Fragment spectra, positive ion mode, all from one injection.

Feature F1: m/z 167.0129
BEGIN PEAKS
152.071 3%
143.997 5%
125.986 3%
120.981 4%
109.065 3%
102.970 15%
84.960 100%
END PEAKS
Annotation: Likely inorganic or metal-containing ion. Estimated probability 0.80. Retention 2.7 min.

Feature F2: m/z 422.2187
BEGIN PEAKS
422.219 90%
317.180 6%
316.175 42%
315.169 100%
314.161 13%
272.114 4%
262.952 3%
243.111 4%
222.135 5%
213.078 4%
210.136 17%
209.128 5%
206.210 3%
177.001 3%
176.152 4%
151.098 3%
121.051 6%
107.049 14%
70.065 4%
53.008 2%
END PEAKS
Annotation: By mass alone: 121.051 C5H5N4+, 107.049 C7H7O+. Retention 2.7 min.

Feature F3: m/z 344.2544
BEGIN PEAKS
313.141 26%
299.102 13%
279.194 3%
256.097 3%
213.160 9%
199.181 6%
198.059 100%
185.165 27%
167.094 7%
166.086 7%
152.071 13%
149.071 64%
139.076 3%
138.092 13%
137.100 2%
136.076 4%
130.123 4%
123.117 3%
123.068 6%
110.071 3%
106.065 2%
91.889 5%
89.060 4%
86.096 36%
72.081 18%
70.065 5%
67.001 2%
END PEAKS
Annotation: The ion is C17H34N3O4+. This scan alone may not settle the call. Estimated probability 0.97. Retention 2.7 min.
Assigned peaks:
- 213.160 C11H21N2O2+ (loss of C6H13NO2)
- 199.181 C11H23N2O+ (loss of C6H11NO3)
- 185.165 C10H21N2O+ (loss of C7H13NO3)
- 166.086 C9H12NO2+ (loss of C8H22N2O2)
- 152.071 C8H10NO2+ (loss of C9H24N2O2)
- 149.071 C8H9N2O+ (loss of C9H25NO3)
- 138.092 C8H12NO+
- 86.096 C5H12N+
- 72.081 C4H10N+
- 70.065 C4H8N+

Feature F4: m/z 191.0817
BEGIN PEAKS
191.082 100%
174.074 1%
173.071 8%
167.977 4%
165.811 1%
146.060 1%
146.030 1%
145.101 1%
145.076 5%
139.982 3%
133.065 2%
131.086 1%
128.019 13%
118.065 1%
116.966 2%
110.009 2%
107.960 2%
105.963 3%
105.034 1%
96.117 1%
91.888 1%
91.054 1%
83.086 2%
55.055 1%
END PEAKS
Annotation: The ion is C10H11N2O2+. Possibly formed in the source. Retention 2.8 min.

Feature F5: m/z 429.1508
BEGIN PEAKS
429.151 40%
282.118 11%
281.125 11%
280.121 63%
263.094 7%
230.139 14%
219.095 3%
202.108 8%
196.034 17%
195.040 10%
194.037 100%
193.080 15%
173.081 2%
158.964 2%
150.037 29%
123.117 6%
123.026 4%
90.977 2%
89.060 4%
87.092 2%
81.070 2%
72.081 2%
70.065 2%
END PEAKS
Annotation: Tentatively CSc1ccccc1C(=N)N1CCN(CCc2cc3c(cc2Cl)NC(=O)C3)CC1 (C22H25ClN4OS, [M+H]+). Likely class: Indoles and derivatives. Estimated probability 0.63. Retention 2.8 min.
Possible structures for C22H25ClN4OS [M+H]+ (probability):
- CSc1ccccc1C(=N)N1CCN(CCc2cc3c(cc2Cl)NC(=O)C3)CC1 63%
- something else 37%
Assigned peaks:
- 429.151 C22H26ClN4OS+ (precursor)
- 280.121 C14H19ClN3O+ (loss of C8H7NS)
- 263.094 C14H16ClN2O+ (loss of C8H10N2S)
- 196.034 C13H8S+•
- 194.037 C10H9ClNO+
- 193.080 C10H13N2S+
- 150.037 C8H8NS+
- 123.117 C9H15+
- 123.026 C7H7S+

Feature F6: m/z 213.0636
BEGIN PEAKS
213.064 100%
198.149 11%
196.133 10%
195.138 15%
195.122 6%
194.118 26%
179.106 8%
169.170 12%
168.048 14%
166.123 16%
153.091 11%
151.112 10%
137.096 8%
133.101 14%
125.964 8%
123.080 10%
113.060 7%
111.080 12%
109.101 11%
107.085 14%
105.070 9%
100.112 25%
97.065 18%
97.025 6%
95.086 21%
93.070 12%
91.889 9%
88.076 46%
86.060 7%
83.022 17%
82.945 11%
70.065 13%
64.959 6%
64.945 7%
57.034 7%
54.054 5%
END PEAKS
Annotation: By mass alone: 105.070 C8H9+, 97.065 C6H9O+, 93.070 C7H9+, 88.076 C4H10NO+, 86.060 C4H8NO+, 70.065 C4H8N+, 57.034 C3H5O+. Commonly read as 70.065 (proline immonium), though other structures fit. Retention 2.8 min.

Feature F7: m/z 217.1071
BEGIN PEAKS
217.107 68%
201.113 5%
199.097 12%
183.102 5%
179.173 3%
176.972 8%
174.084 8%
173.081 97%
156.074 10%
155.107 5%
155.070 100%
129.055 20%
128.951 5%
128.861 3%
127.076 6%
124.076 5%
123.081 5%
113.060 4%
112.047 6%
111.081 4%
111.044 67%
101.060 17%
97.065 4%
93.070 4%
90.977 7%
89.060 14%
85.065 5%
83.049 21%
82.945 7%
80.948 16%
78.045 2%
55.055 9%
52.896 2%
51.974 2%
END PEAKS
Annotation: Tentatively Lactone G (AA-DEG), O=C1CCCCC(=O)OCCOCCO1 (C10H16O5, [M+H]+). Estimated probability 0.61. Retention 2.7 min.
Possible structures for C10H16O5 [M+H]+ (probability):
- Lactone G (AA-DEG), O=C1CCCCC(=O)OCCOCCO1 61%
- something else 39%
Assigned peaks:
- 217.107 C10H17O5+ (precursor)
- 199.097 C10H15O4+ (loss of H2O)
- 173.081 C8H13O4+ (loss of C2H4O)
- 155.107 C9H15O2+ (loss of CH2O3)
- 155.070 C8H11O3+ (loss of C2H6O2)
- 129.055 C6H9O3+ (loss of C4H8O2)
- 127.076 C7H11O2+ (loss of C3H6O3)
- 123.081 C8H11O+ (loss of C2H6O4)
- 111.081 C7H11O+ (loss of C3H6O4)
- 111.044 C6H7O2+ (loss of C4H10O3)
- 101.060 C5H9O2+ (loss of C5H8O3)
- 89.060 C4H9O2+ (loss of C6H8O3)
- 85.065 C5H9O+ (loss of C5H8O4)
- 83.049 C5H7O+ (loss of C5H10O4)
- 55.055 C4H7+ (loss of C6H10O5)

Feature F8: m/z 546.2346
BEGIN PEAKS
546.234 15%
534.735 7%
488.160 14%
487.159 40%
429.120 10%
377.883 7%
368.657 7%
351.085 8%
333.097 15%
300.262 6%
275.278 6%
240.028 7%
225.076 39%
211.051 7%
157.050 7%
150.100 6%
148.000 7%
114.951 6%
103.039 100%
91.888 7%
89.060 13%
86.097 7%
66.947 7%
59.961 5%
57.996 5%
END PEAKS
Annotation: By mass alone: 157.050 C7H9O4+, 103.039 C4H7O3+, 89.060 C4H9O2+, 86.097 C5H12N+. Retention 2.9 min.

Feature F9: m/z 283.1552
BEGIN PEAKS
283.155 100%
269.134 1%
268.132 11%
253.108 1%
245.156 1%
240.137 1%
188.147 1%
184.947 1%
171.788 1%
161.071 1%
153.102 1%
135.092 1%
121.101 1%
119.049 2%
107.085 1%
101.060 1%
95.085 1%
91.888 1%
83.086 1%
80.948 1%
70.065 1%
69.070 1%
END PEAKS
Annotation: Ranked ion formulas (unconfirmed): C16H19N4O+, score 0.77. The first would be C16H18N4O as [M+H]+. If C16H19N4O+: assigned ions: 253.108 C14H13N4O+, 161.071 C9H9N2O+, 153.102 C8H13N2O+, 135.092 C8H11N2+, 121.101 C9H13+, 119.049 C8H7O+, 107.085 C8H11+, 95.085 C7H11+, 83.086 C6H11+, 70.065 C4H8N+, 69.070 C5H9+. Retention 2.7 min.

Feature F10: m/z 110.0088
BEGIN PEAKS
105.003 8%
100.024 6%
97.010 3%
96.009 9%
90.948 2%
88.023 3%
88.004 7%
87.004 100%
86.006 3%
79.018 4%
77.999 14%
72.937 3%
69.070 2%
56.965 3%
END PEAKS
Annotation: Likely magnesium adduct ion: MgC3H4NO2+. Estimated probability 0.94. Retention 2.8 min.

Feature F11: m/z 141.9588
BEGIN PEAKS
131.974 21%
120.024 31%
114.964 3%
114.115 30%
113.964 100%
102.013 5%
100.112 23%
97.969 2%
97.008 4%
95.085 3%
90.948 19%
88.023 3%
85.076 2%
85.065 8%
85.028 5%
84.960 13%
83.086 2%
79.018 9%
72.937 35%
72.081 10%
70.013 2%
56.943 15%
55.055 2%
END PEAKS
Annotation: Likely inorganic or metal-containing ion. Estimated probability 0.80. Retention 2.8 min.

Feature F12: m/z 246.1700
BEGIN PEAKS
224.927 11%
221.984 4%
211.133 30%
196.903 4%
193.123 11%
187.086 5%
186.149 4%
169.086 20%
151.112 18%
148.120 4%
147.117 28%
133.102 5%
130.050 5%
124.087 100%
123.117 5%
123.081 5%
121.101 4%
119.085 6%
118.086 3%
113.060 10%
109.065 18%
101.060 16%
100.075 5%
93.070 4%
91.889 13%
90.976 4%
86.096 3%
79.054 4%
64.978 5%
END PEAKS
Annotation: Ion C12H24NO4+, likely [M+NH4]+ of C12H20O4; structure open. Estimated probability 0.92. Retention 2.8 min.
Assigned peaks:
- 211.133 C12H19O3+ (loss of H2O + NH3)
- 193.123 C12H17O2+ (loss of 2 H2O + NH3)
- 169.086 C9H13O3+ (loss of C3H11NO)
- 151.112 C10H15O+ (loss of C2H9NO3)
- 147.117 C11H15+ (loss of CH9NO4)
- 133.102 C10H13+ (loss of C2H11NO4)
- 123.117 C9H15+ (loss of C3H9NO4)
- 123.081 C8H11O+ (loss of C4H13NO3)
- 121.101 C9H13+ (loss of C3H11NO4)
- 119.085 C9H11+ (loss of C3H13NO4)
- 113.060 C6H9O2+ (loss of C6H15NO2)
- 109.065 C7H9O+ (loss of C5H15NO3)
- 101.060 C5H9O2+ (loss of C7H15NO2)

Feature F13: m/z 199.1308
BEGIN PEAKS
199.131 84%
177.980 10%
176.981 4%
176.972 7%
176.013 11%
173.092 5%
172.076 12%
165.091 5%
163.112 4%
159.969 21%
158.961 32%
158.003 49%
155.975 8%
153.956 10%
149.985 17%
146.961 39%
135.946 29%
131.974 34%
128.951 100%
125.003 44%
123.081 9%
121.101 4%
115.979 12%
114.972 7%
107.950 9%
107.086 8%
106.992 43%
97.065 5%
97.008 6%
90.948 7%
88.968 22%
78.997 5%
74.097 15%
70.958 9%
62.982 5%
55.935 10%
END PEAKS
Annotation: By mass alone: 123.081 C8H11O+, 74.097 C4H12N+. Retention 2.6 min.

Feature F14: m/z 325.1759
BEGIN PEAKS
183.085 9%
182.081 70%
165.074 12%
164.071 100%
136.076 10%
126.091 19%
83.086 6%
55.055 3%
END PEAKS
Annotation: Ion C16H25N2O5+, likely [M+H]+ of C16H24N2O5; structure open. This scan alone may not settle the call. Estimated probability 0.70. Retention 2.7 min.
Assigned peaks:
- 182.081 C9H12NO3+ (loss of C7H13NO2)
- 164.071 C9H10NO2+ (loss of C7H15NO3)
- 136.076 C8H10NO+ (loss of C8H15NO4)
- 126.091 C7H12NO+ (loss of C9H13NO4)
- 83.086 C6H11+

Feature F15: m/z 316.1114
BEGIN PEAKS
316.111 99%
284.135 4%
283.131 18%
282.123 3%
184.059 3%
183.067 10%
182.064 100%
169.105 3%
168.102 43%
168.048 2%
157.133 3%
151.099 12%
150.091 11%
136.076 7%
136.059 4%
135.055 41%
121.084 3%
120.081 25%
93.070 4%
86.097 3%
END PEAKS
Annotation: Likely 5-O-Desmethyl Omeprazole Sulfide, COc1c(C)cnc(CSc2nc3ccc(O)cc3[nH]2)c1C (C16H17N3O2S, [M+H]+). Likely class: Benzimidazoles. Estimated probability 0.77. Retention 2.6 min.
Possible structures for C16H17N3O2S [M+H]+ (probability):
- 5-O-Desmethyl Omeprazole Sulfide, COc1c(C)cnc(CSc2nc3ccc(O)cc3[nH]2)c1C 77%
- something else 23%
Assigned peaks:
- 316.111 C16H18N3O2S+ (precursor)
- 283.131 C16H17N3O2+•
- 182.064 C9H12NOS+ (piece *SCc1ncc(C)c(OC)c1C)
- 168.102 C9H14NO2+ (loss of C7H4N2S)
- 151.099 C9H13NO+•
- 150.091 C9H12NO+ (piece *Cc1ncc(C)c(OC)c1C)
- 136.076 C8H10NO+ (piece *c1ncc(C)c(OC)c1C)
- 135.055 C7H7N2O+ (piece *c1nc2ccc(O)cc2[nH]1)
- 120.081 C8H10N+ (loss of C8H8N2O2S)

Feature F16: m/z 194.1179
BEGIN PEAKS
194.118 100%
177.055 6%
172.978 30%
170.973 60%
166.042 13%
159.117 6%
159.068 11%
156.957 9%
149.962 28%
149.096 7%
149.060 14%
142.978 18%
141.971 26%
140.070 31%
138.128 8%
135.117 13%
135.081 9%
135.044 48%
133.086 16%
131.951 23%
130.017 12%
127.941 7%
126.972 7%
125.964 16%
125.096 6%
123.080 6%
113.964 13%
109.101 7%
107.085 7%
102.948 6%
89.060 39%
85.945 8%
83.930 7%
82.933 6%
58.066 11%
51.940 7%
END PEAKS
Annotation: Best ion formula, uncertain: C11H16NO2+. This scan alone may not settle the call. Retention 2.8 min.

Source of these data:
Source: Homo sapiens
Mass spectrometer: Q Exactive
Clinical group: schizophrenia
Method: positive mode, Q Exactive
Material: stool
Dataset: Schizophrenia and aging study
Accession: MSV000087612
